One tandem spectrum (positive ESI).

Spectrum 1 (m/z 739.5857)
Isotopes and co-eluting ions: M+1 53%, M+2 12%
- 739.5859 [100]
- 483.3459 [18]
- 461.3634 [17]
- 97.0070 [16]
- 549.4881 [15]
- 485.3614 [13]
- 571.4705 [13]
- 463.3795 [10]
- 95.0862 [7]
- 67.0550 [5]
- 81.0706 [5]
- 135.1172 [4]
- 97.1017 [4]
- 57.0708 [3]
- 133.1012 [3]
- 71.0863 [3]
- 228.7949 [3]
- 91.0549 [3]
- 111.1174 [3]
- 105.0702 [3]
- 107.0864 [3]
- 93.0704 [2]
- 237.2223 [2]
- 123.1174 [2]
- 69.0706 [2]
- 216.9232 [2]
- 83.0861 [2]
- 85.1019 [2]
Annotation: Tentative composition C45H80NaO6+. Eluted at 15.6 min. Energy setting: 27.5.
Peak assignments: 57.0708 = C4H9+ | 67.0550 = C5H7+ | 69.0706 = C5H9+ | 71.0863 = C5H11+ | 81.0706 = C6H9+ | 83.0861 = C6H11+ | 85.1019 = C6H13+ | 91.0549 = C7H7+ | 93.0704 = C7H9+ | 95.0862 = C7H11+ | 97.1017 = C7H13+ | 105.0702 = C8H9+ | 107.0864 = C8H11+ | 111.1174 = C8H15+ | 123.1174 = C9H15+ | 133.1012 = C10H13+ | 135.1172 = C10H15+ | 237.2223 = C16H29O+ | 483.3459 = C29H48NaO4+ | 485.3614 = C29H50NaO4+ | 571.4705 = C35H64NaO4+ | 739.5859 = C45H80NaO6+ precursor

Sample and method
Source: Homo sapiens
Acquired on: Thermo Q Exactive Orbitrap
Preparation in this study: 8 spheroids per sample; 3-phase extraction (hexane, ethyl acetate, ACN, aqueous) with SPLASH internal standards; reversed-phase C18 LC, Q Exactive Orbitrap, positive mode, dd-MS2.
Material: Adipocyte spheroids
Method: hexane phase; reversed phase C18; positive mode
Strain: TERT-hWA
Extract: hexane phase
Treatment: adipogenic differentiation cocktail
Time: day 12
Data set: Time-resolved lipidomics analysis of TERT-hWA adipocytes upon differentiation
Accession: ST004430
